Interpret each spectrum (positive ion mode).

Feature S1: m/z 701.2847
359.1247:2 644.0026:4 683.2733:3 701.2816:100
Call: Ion formula probably C27H50NaO19+. Another ion of the same compound would help confirm this. It comes off at 137 s.

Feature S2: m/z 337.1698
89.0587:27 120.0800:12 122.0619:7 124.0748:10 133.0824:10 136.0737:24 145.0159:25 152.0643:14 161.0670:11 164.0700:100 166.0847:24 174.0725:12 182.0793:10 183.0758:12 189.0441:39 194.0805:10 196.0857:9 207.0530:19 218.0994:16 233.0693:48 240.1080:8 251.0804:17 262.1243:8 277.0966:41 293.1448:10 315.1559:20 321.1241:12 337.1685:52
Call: Small ions: 124.0748 C7H10NO+, 120.0800 C8H10N+, 89.0587 C4H9O2+. It comes off at 210 s.

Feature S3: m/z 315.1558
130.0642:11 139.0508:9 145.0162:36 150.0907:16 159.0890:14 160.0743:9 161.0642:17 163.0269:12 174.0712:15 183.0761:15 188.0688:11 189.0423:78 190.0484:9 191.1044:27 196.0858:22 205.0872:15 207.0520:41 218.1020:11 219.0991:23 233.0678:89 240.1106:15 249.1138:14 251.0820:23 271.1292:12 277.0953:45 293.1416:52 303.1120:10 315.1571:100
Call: Small ions: 150.0907 C9H12NO+, 130.0642 C9H8N+. It comes off at 205 s.

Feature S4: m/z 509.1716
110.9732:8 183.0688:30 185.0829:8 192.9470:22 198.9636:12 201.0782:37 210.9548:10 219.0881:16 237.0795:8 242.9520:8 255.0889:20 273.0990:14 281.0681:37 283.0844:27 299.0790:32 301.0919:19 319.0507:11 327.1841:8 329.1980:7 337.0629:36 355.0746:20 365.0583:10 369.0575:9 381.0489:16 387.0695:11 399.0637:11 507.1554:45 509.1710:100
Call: No confident match or formula. It comes off at 229 s.

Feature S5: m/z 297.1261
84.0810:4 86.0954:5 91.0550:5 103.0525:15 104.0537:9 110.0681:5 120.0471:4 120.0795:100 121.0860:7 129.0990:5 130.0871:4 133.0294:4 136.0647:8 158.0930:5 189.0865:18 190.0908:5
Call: [M+H]+ of C14H20N2O3S; a weak lead is H-Phe-Met-OH, CSCCC(NC(=O)C(N)Cc1ccccc1)C(=O)O or something close to it. Likely class: Carboxylic acids and derivatives. Estimated probability 0.65. It comes off at 135 s.
Ranked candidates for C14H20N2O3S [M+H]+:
  H-Phe-Met-OH, CSCCC(NC(=O)C(N)Cc1ccccc1)C(=O)O (0.65)
  none of these (0.35)
Assigned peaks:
  m/z 84.0810 C5H10N+
  m/z 86.0954 C5H12N+
  m/z 103.0525 C8H7+
  m/z 120.0471 C4H10NOS+
  m/z 120.0795 C8H10N+

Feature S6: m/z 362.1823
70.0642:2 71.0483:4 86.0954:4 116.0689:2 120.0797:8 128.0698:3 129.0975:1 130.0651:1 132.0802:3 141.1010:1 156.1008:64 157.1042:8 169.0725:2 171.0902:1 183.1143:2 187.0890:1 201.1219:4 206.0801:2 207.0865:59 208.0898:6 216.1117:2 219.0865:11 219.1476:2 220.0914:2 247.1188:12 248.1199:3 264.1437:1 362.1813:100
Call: Ion C17H24N5O4+, likely [M+H]+ of C17H23N5O4; structure open. Estimated probability 0.83. It comes off at 175 s.
Ranked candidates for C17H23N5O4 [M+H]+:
  COc1cc2c(N)nc(NCCCNC(=O)C3CCCO3)nc2cc1O (0.45)
  COc1cc2nc(NCCCNC(=O)C3CCCO3)nc(N)c2cc1O (in silico) (0.04)
  none of these (0.51)
Assigned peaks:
  m/z 71.0483 C4H7O+
  m/z 86.0954 C5H12N+
  m/z 120.0797 C8H10N+
  m/z 128.0698 C6H10NO2+
  m/z 132.0802 C9H10N+
  m/z 156.1008 C8H14NO2+
  m/z 201.1219 C9H17N2O3+
  m/z 207.0865 C9H11N4O2+
  m/z 219.0865 C10H11N4O2+
  m/z 247.1188 C14H17NO3+•
  m/z 362.1813 precursor

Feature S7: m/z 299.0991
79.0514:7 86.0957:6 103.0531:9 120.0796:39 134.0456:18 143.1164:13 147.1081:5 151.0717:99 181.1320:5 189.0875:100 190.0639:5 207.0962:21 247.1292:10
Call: Small ions: 120.0796 C8H10N+, 103.0531 C8H7+, 86.0957 C5H12N+. Formula candidates: C14H14F3N2O2+ (score 0.08, explains 76%). It comes off at 132 s.

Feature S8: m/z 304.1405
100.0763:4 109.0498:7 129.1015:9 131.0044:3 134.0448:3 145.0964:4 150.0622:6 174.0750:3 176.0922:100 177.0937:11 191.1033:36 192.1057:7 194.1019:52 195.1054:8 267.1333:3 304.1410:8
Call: Small ions: 129.1015 C6H13N2O+. Formula candidates: C14H18N5O3+ (score 0.30, explains 67%). It comes off at 62 s.

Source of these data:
Organism: Homo sapiens
Mass spectrometer: maXis
Preparation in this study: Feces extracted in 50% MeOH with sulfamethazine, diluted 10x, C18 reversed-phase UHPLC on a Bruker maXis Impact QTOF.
Extract: 50% methanol
Method: C18 RP-UHPLC, Bruker maXis Impact
Material: feces
Treatment: no buffer
Clinical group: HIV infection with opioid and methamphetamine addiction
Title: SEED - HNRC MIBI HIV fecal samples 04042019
